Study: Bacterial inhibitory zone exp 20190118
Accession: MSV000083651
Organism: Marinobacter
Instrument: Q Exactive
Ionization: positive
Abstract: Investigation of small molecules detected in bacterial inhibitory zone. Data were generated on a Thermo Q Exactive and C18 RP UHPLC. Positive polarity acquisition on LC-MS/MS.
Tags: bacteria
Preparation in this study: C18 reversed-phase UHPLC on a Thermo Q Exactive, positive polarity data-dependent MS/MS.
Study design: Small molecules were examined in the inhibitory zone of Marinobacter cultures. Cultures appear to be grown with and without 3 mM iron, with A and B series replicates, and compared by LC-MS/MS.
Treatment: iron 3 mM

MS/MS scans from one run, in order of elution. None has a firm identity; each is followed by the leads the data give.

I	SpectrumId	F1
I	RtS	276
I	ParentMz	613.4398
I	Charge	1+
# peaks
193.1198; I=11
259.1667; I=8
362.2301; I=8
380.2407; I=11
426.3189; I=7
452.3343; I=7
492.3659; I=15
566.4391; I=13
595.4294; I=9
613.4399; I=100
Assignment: Precursor loses H2O to 595.4294.

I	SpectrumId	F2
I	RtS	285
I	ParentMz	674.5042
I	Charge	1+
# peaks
99.0801; I=4 "C6H11O+"
115.0755; I=12 "C6H11O2+"
117.0910; I=100 "C6H13O2+"
175.1328; I=33 "C9H19O3+"
233.1751; I=14 "C12H25O4+"
Assignment: [M+NH4]+ of C33H68O12, probably PPG (11), CC(O)COC(C)COC(C)COC(C)COC(C)COC(C)COC(C)COC(C)COC(C)COC(C)COC(C)CO. Likely class: Organooxygen compounds.
Structure candidates for C33H68O12 [M+NH4]+, most likely first: PPG (11), CC(O)COC(C)COC(C)COC(C)COC(C)COC(C)COC(C)COC(C)COC(C)COC(C)COC(C)CO, p=0.71; none of these, p=0.29

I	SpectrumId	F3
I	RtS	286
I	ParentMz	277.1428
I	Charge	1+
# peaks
149.0234; I=100 "C8H5O3+"
235.1118; I=17
259.1091; I=8
259.1476; I=4
Assignment: Ion formula probably C16H21O4+. This spectrum alone may not be enough to confirm it.

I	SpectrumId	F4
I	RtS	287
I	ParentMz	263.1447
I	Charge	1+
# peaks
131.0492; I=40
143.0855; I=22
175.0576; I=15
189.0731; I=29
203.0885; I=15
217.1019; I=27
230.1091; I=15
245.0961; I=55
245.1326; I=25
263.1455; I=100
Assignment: Precursor loses C2H6O to 217.1019. By mass alone: 143.0855 C11H11+.

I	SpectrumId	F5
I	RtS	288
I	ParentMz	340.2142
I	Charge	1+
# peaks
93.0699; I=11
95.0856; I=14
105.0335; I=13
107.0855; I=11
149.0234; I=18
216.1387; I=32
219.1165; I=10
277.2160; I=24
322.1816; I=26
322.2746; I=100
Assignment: By mass alone: 107.0855 C8H11+, 95.0856 C7H11+, 93.0699 C7H9+.

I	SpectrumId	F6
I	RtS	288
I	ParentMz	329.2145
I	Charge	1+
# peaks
81.0700; I=30 "C6H9+"
93.0700; I=22 "C7H9+"
95.0856; I=28 "C7H11+"
97.0107; I=20 "C5H5S+"
107.0856; I=19 "C8H11+"
121.1012; I=19 "C9H13+"
127.0576; I=49 "C7H11S+"
293.1932; I=40 "C18H29OS+ loss of 2 H2O"
311.2040; I=100 "C18H31O2S+ loss of H2O"
329.2128; I=22 "precursor"
Assignment: Ion formula probably C18H33O3S+.

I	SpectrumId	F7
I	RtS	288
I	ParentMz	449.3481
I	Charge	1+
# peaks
81.0701; I=6 "C6H9+"
131.0855; I=7 "C10H11+"
264.1951; I=8 "C16H26NO2+"
315.2341; I=5
345.3597; I=7
376.2596; I=100 "C21H34N3O3+ loss of C4H11N"
405.8070; I=6
449.3504; I=41 "precursor"
Assignment: Ion formula probably C25H45N4O3+.
Structure candidates for C25H44N4O3 [M+H]+, most likely first: CCNC(=NCC(c1cccc(OC)c1)N(CC)CC)NCCCOCC1CCOCC1, p=0.16; none of these, p=0.84

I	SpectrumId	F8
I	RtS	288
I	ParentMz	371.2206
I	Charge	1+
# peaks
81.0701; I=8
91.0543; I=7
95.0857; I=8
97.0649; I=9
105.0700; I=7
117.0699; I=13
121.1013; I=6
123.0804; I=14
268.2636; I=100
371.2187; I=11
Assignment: Ion formula probably C23H31O4+. Much of the strong signal is not assigned to this ion.

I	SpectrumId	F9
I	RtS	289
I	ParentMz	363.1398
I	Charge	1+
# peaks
91.0544; I=12 "C7H7+"
115.0543; I=63 "C9H7+"
117.0699; I=28 "C9H9+"
227.0639; I=50 "C13H11N2S+"
233.0598; I=51
245.0963; I=17 "C10H17N2O3S+"
247.0751; I=15
330.1042; I=51 "C17H18N2O3S+•"
345.1275; I=100 "C18H21N2O3S+ loss of H2O"
363.1375; I=46 "precursor"
Assignment: Ion formula probably C18H23N2O4S+.

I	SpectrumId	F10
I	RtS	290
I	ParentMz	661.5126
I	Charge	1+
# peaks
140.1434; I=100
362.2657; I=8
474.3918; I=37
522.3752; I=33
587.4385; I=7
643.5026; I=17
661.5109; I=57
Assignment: Candidate ion formulas, none certain: C37H70N2NaO6+ (score 0.08, explains 91%). Precursor loses H2O to 643.5026. By mass alone: 140.1434 C9H18N+.

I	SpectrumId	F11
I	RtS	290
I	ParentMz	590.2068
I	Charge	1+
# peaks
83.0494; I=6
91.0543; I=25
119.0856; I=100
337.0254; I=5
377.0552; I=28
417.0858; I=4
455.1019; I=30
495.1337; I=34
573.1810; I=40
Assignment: Candidate ion formulas, none certain: C25H36NO15+ (score 0.73, explains 86%). Top candidate: [M+NH4]+ of C25H32O15. Under C25H36NO15+: fragments: 573.1810 C25H33O15+, 495.1337 C19H27O15+, 455.1019 C16H23O15+, 417.0858 C13H21O15+, 377.0552 C10H17O15+, 337.0254 C7H13O15+, 119.0856 C9H11+, 91.0543 C7H7+, 83.0494 C5H7O+. Precursor loses NH3 to 573.1810.

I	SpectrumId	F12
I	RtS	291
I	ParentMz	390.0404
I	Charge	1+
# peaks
97.0648; I=6 "C6H9O+"
138.0371; I=10 "C7H8NS+"
150.0010; I=11 "C7H4NOS+"
162.0788; I=39 "C9H10N2O+•"
165.9776; I=6 "C7H4NS2+"
166.9859; I=22 "C7H5NS2+•"
195.0588; I=100 "C9H11N2OS+"
223.0538; I=60 "C10H11N2O2S+"
316.9874; I=50 "C14H9N2OS3+ loss of C3H7NO"
Assignment: Likely formula C17H15N3O2S3 ([M+H]+, ion C17H16N3O2S3+).

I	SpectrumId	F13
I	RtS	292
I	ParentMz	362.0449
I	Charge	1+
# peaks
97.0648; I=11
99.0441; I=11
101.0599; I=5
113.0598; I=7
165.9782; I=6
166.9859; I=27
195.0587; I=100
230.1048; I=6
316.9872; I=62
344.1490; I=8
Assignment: Candidate ion formulas, none certain: C15H12N3O6S+ (score 0.15, explains 84%). Precursor loses C2H7N to 316.9872. By mass alone: 113.0598 C6H9O2+, 101.0599 C5H9O2+.

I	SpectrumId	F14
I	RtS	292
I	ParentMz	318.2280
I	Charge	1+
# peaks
81.0701; I=44 "C6H9+"
85.0649; I=20 "C5H9O+"
97.0648; I=27 "C6H9O+"
99.0805; I=36 "C6H11O+"
107.0856; I=24 "C8H11+"
121.1012; I=18 "C9H13+"
123.1168; I=26 "C9H15+"
163.1482; I=90 "C12H19+"
181.1587; I=100 "C12H21O+"
241.1799; I=23 "C14H25O3+ loss of C2H7NO2"
Assignment: Likely formula C16H28O5 ([M+NH4]+, ion C16H32NO5+). This scan alone may not settle the call.

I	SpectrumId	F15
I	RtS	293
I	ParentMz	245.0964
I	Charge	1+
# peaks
105.0336; I=10 "C7H5O+"
185.1322; I=4
202.0776; I=9 "C16H10+•"
215.0858; I=10 "C17H11+ loss of CH2O"
217.1014; I=22 "C17H13+ loss of CO"
227.0857; I=28 "C18H11+ loss of H2O"
227.1438; I=5
228.0938; I=4 "C18H12+•"
230.1093; I=26
245.0963; I=100 "precursor"
Assignment: Likely formula C18H12O ([M+H]+, ion C18H13O+).

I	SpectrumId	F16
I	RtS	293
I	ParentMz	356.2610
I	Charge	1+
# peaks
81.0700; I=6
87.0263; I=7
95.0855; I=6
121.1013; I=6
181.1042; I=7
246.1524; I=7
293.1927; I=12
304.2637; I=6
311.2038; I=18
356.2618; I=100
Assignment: Candidate ion formulas, none certain: C20H38NO2S+ (score 0.90, explains 95%). Top candidate: [M+H]+ of C20H37NO2S. Under C20H38NO2S+: main product ions: 311.2038 C18H31O2S+, 304.2637 C20H34NO+, 293.1927 C18H29OS+, 246.1524 C12H24NO2S+, 181.1042 C11H17S+, 121.1013 C9H13+, 95.0855 C7H11+, 87.0263 C4H7S+, 81.0700 C6H9+. Precursor loses C2H7N to 311.2038.

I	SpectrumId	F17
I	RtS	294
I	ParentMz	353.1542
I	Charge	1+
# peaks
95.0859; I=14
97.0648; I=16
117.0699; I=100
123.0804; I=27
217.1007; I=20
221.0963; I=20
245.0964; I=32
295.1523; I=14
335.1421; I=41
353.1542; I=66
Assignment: By mass alone: 117.0699 C9H9+, 95.0859 C7H11+.

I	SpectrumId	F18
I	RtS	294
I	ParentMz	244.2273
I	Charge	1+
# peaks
81.0701; I=21 "C6H9+"
85.1013; I=20 "C6H13+"
95.0856; I=36 "C7H11+"
109.1013; I=23 "C8H13+"
122.0601; I=35
123.1168; I=16 "C9H15+"
162.0914; I=41
226.2166; I=30 "C14H28NO+ loss of H2O"
227.2007; I=100 "C14H27O2+ loss of NH3"
244.2271; I=94 "precursor"
Assignment: [M+H]+ of C14H29NO2; a weak lead is N-(3-hydroxypropyl)undecanamide, CCCCCCCCCCC(=O)NCCCO or something close to it. Likely class: Organonitrogen compounds.
Structure candidates for C14H29NO2 [M+H]+, most likely first: N-lauroylethanolamine, CCCCCCCCCCCC(=O)NCCO, p=0.30; N-(3-hydroxypropyl)undecanamide, CCCCCCCCCCC(=O)NCCCO, p=0.11; 2-aminoethyl dodecanoate, CCCCCCCCCCCC(=O)OCCN, p=0.05; none of these, p=0.54

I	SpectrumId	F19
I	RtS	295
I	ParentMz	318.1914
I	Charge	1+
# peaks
81.0701; I=37 "C6H9+"
95.0856; I=73 "C7H11+"
97.0649; I=100 "C6H9O+"
99.0441; I=46 "C5H7O2+"
101.0598; I=82 "C5H9O2+"
109.1013; I=85 "C8H13+"
113.0597; I=39 "C6H9O2+"
123.0805; I=39
181.1586; I=76 "C12H21O+"
270.2795; I=49
Assignment: Ion formula probably C15H28NO6+.

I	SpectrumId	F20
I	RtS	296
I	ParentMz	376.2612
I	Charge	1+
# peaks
97.0649; I=2 "C6H9O+"
100.1121; I=3 "C6H14N+"
209.1287; I=6 "C11H17N2O2+"
218.1295; I=2 "C12H16N3O+"
244.1122; I=10
275.1757; I=3 "C16H23N2O2+"
292.2020; I=6 "C16H26N3O2+ loss of C5H8O"
293.1860; I=7 "C16H25N2O3+ loss of C5H9N"
302.1865; I=14 "C17H24N3O2+ loss of C4H10O"
376.2597; I=100 "precursor"
Assignment: Ion formula probably C21H34N3O3+. This scan alone may not settle the call.

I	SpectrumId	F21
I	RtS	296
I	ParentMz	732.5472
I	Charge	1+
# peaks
99.0805; I=7 "C6H11O+"
115.0754; I=16 "C6H11O2+"
117.0911; I=100 "C6H13O2+"
175.1330; I=36 "C9H19O3+"
233.1745; I=17 "C12H25O4+"
Assignment: [M+NH4]+ of C36H74O13, probably PPG (12), CC(O)COC(C)COC(C)COC(C)COC(C)COC(C)COC(C)COC(C)COC(C)COC(C)COC(C)COC(C)CO.
Structure candidates for C36H74O13 [M+NH4]+, most likely first: PPG (12), CC(O)COC(C)COC(C)COC(C)COC(C)COC(C)COC(C)COC(C)COC(C)COC(C)COC(C)COC(C)CO, p=0.89; none of these, p=0.11

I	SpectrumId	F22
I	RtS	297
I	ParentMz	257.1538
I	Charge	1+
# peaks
79.0544; I=10 "C6H7+"
95.0855; I=9 "C7H11+"
105.0336; I=100 "C7H5O+"
122.0601; I=19
123.0635; I=13
135.1167; I=9 "C10H15+"
136.1202; I=11
197.1325; I=8 "C15H17+ loss of C2H4O2"
239.1436; I=8 "C17H19O+ loss of H2O"
257.1524; I=16 "precursor"
Assignment: Likely formula C17H20O2 ([M+H]+, ion C17H21O2+).

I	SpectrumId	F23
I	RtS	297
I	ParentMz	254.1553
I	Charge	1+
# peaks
79.0545; I=4 "C6H7+"
88.0217; I=12
91.0543; I=15 "C7H7+"
105.0335; I=8 "C7H5O+"
122.0601; I=100 "C7H8NO+"
133.1013; I=17 "C10H13+"
226.0689; I=5
254.1548; I=93 "precursor"
Assignment: Tentatively N-(2-methyl-1-phenylpropan-2-yl)benzamide, CC(C)(Cc1ccccc1)NC(=O)c1ccccc1 (C17H19NO, [M+H]+).
Structure candidates for C17H19NO [M+H]+, most likely first: N-(2-methyl-1-phenylpropan-2-yl)benzamide, CC(C)(Cc1ccccc1)NC(=O)c1ccccc1, p=0.59; none of these, p=0.41

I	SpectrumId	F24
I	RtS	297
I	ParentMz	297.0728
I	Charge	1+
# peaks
83.0857; I=23 "C6H11+"
169.9729; I=5 "C6H4NOS2+"
214.9944; I=100 "C7H7N2O2S2+ loss of C6H10"
215.9785; I=17
297.0728; I=9 "precursor"
Assignment: Tentatively N-cyclohexyl-1,3-benzothiazole-2-sulfonamide, O=S(=O)(NC1CCCCC1)c1nc2ccccc2s1 (C13H16N2O2S2, [M+H]+).
Structure candidates for C13H16N2O2S2 [M+H]+, most likely first: N-cyclohexyl-1,3-benzothiazole-2-sulfonamide, O=S(=O)(NC1CCCCC1)c1nc2ccccc2s1, p=0.58; none of these, p=0.42

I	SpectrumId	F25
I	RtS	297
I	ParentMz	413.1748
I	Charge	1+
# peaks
131.0492; I=8 "C9H7O+"
133.0649; I=11 "C9H9O+"
149.0599; I=25 "C9H9O2+"
229.1013; I=7 "C18H13+"
247.1120; I=100 "C18H15O+"
377.1537; I=6 "C27H21O2+ loss of 2 H2O"
395.1646; I=4 "C27H23O3+ loss of H2O"
Assignment: Likely formula C27H24O4 ([M+H]+, ion C27H25O4+).

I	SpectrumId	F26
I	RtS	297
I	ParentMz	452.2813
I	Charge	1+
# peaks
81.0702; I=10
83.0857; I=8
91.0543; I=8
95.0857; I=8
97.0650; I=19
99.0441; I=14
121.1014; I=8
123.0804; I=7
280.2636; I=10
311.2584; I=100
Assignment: Candidate ion formulas, none certain: C28H38NO4+ (score 0.64, explains 96%); C25H42NO4S+ (score 0.34, explains 93%). Under C28H38NO4+: peaks explained: 121.1014 C9H13+, 99.0441 C5H7O2+, 97.0650 C6H9O+, 95.0857 C7H11+, 91.0543 C7H7+, 83.0857 C6H11+, 81.0702 C6H9+.

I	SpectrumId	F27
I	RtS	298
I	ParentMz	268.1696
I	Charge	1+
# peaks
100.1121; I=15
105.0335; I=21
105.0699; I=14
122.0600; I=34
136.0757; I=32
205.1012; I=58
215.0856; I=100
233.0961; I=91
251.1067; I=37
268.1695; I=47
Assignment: Likely formula C18H21NO ([M+H]+, ion C18H22NO+). Much of the strong signal is not assigned to this ion.

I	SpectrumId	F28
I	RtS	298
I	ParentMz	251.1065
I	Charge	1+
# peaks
122.0601; I=7
135.0441; I=5 "C8H7O2+"
178.1227; I=9
193.0836; I=6
205.1013; I=40 "C16H13+ loss of CH2O2"
215.0858; I=100 "C17H11+ loss of 2 H2O"
233.0963; I=53 "C17H13O+ loss of H2O"
251.1063; I=9 "precursor"
Assignment: Likely formula C17H14O2 ([M+H]+, ion C17H15O2+).
Structure candidates for C17H14O2 [M+H]+, most likely first: spiro[1,2-dihydroindene-3,3'-4H-isochromene]-1'-one, O=C1OC2(CCc3ccccc32)Cc2ccccc21, p=0.12; 3-[(E)-2-phenylethenyl]-3,4-dihydroisochromen-1-one, O=C1OC(C=Cc2ccccc2)Cc2ccccc21, p=0.03; O=C1OC2(Cc3ccccc3C2)Cc2ccccc21 (in silico), p=0.03; none of these, p=0.82

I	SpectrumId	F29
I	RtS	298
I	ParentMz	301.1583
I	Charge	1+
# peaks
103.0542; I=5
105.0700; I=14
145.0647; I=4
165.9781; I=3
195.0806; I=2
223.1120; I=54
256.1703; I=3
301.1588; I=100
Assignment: Candidate ion formulas, none certain: C22H21O+ (score 0.76, explains 79%); C14H25N2O3S+ (score 0.12, explains 76%). Under C22H21O+: assigned ions: 223.1120 C16H15O+, 195.0806 C14H11O+, 145.0647 C10H9O+, 105.0700 C8H9+, 103.0542 C8H7+. Precursor loses C6H6 to 223.1120.

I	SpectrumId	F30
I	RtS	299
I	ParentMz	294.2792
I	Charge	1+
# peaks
81.0701; I=28 "C6H9+"
90.0914; I=53 "C4H12NO+"
93.0699; I=5 "C7H9+"
95.0856; I=65 "C7H11+"
107.0856; I=5 "C8H11+"
109.1013; I=38 "C8H13+"
123.1169; I=9 "C9H15+"
135.1168; I=5 "C10H15+"
149.1326; I=5 "C11H17+"
294.2794; I=100 "precursor"
Assignment: Ion formula probably C19H36NO+.
